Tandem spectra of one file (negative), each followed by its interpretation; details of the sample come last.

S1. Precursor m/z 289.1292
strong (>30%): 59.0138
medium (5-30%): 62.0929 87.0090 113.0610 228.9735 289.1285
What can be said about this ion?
Ion formula probably C13H21O7-. The spectrum may be mixed. RT 921 s. CE 30.
Peak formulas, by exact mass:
- m/z 289.1285 C13H21O7- (precursor)
- m/z 113.0610 C6H9O2-
- m/z 87.0090 C3H3O3-
- m/z 59.0138 C2H3O2-

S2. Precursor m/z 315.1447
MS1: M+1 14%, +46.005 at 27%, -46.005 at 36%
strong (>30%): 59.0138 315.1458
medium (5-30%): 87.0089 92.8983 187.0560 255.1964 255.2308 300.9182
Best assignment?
Ion formula probably C15H23O7-. This scan alone may not settle the call. RT 921 s. CE 30.
Peak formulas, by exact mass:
- m/z 315.1458 C15H23O7- (precursor)
- m/z 87.0089 C3H3O3-
- m/z 59.0138 C2H3O2-

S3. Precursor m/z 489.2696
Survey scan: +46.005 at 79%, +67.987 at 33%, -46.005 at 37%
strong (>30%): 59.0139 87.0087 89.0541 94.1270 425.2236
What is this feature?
Ion formula probably C24H41O10-. Another ion of the same compound would help confirm this. RT 919 s. CE 30.
Peak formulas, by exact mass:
- m/z 87.0087 C3H3O3-
- m/z 59.0139 C2H3O2-

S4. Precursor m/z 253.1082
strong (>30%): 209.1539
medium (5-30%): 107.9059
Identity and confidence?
Ion formula probably C13H17O5-. Another ion of the same compound would help confirm this. The spectrum may be mixed. RT 920 s. CE 30.

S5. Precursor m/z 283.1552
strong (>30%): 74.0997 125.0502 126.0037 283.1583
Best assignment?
Composition C15H23O5-; not identified further. This scan alone may not settle the call. The spectrum may be mixed. RT 919 s. CE 30.

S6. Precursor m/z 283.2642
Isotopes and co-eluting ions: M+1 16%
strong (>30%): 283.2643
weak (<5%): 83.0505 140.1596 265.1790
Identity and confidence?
Ion formula probably C18H35O2-. Possibly formed in the source. RT 920 s. CE 30.

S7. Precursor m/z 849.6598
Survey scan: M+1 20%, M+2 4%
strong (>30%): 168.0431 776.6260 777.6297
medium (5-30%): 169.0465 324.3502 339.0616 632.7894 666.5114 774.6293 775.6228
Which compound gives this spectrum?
Ion formula probably C46H92N2O9P-. The selected precursor is its M+2 isotope peak. RT 921 s. CE 30.

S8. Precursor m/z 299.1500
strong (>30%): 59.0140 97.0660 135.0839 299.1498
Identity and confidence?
Ion formula probably C15H23O6-. Another ion of the same compound would help confirm this. The spectrum may be mixed. RT 920 s. CE 30.
Peak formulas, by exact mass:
- m/z 299.1498 C15H23O6- (precursor)
- m/z 97.0660 C6H9O-
- m/z 59.0140 C2H3O2-

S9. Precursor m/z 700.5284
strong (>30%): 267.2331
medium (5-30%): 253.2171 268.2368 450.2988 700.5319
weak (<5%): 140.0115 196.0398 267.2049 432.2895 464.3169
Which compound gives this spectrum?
Formula: undetermined. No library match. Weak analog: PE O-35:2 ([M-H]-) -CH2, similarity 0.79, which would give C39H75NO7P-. RT 920 s. CE 30.

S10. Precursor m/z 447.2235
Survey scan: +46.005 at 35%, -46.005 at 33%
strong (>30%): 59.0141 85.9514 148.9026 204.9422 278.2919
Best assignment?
Ion formula probably C21H35O10-. This scan alone may not settle the call. Much of the strong signal is not assigned to this ion. RT 919 s. CE 30.

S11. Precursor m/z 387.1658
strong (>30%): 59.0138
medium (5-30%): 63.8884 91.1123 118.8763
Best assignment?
Ion formula probably C18H27O9-. The spectrum may be mixed. RT 919 s. CE 30.
Peak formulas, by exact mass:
- m/z 59.0138 C2H3O2-

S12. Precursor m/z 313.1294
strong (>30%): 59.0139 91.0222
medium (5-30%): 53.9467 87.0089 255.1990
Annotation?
Ion formula probably C15H21O7-. This scan alone may not settle the call. The spectrum may be mixed. RT 919 s. CE 30.
Peak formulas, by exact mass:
- m/z 87.0089 C3H3O3-
- m/z 59.0139 C2H3O2-

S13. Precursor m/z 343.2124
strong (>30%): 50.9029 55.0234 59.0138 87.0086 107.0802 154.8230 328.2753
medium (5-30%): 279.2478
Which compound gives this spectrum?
Composition C18H31O6-; not identified further. This scan alone may not settle the call. The spectrum may be mixed. RT 919 s. CE 30.

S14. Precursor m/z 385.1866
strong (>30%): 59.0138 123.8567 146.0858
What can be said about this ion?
Ion formula probably C19H29O8-. This scan alone may not settle the call. The spectrum may be mixed. RT 919 s. CE 30.
Peak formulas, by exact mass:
- m/z 59.0138 C2H3O2-

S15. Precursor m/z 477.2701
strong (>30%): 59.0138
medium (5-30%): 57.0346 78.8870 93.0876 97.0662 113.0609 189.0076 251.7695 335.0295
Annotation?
Ion formula probably C23H41O10-. This scan alone may not settle the call. The spectrum may be mixed. RT 920 s. CE 30.
Peak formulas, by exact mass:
- m/z 113.0609 C6H9O2-
- m/z 97.0662 C6H9O-
- m/z 59.0138 C2H3O2-
- m/z 57.0346 C3H5O-

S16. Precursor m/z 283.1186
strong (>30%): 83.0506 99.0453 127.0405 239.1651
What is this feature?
Ion formula probably C14H19O6-. The spectrum may be mixed. RT 921 s. CE 30.
Peak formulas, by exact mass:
- m/z 127.0405 C6H7O3-
- m/z 99.0453 C5H7O2-
- m/z 83.0506 C5H7O-

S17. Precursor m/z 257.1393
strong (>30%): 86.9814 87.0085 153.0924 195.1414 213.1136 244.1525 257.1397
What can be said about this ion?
Ion formula probably C13H21O5-. The spectrum may be mixed. RT 920 s. CE 30.
Peak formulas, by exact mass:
- m/z 257.1397 C13H21O5- (precursor)
- m/z 213.1136 C11H17O4-
- m/z 153.0924 C9H13O2-
- m/z 87.0085 C3H3O3-
Chance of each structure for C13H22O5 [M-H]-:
- 3,7-dihydroxy-4,8-dimethyl-5-oxoundec-10-enoic acid, C=CCC(C)C(O)CC(=O)C(C)C(O)CC(=O)O (0.11)
- something else (0.89)

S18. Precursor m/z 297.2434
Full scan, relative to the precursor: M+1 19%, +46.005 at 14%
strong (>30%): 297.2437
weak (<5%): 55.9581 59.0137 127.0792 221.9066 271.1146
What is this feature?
Composition C18H33O3-; not identified further. RT 921 s. CE 30.

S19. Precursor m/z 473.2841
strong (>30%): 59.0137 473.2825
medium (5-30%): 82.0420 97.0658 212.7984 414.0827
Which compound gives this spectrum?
Formula candidates: C27H41N2O3S-, score 0.31. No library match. The spectrum may be mixed. RT 919 s. CE 30.

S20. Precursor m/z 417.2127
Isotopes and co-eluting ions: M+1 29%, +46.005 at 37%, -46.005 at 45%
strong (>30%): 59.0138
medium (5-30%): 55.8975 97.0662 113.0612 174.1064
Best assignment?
Ion formula probably C20H33O9-. RT 920 s. CE 30.
Peak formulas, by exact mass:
- m/z 113.0612 C6H9O2-
- m/z 97.0662 C6H9O-
- m/z 59.0138 C2H3O2-

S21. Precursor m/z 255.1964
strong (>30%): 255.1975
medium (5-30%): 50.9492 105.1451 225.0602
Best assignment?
Composition C15H27O3-; not identified further. This scan alone may not settle the call. The spectrum may be mixed. RT 920 s. CE 30.

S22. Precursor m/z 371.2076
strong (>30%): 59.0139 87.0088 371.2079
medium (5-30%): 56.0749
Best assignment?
Composition C19H31O7-; not identified further. This scan alone may not settle the call. The spectrum may be mixed. RT 921 s. CE 30.
Peak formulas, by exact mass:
- m/z 371.2079 C19H31O7- (precursor)
- m/z 87.0088 C3H3O3-
- m/z 59.0139 C2H3O2-

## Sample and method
Organism: Caenorhabditis elegans
Mass spectrometer: Thermo Orbitrap ID-X Tribrid
Sample: medium: NGM plates with OP50, 51 mM NaCl; material: whole worms (day 1 adults); method: negative mode lipidomics, C18; time: day 1 adult; genotype: osm-8(dr170) ptr-23(dr180) double mutant; chromatography: Reversed phase; Thermo Accucore Vanquish C18+ UHPLC (100 x 2.1mm, 1.5um)
Data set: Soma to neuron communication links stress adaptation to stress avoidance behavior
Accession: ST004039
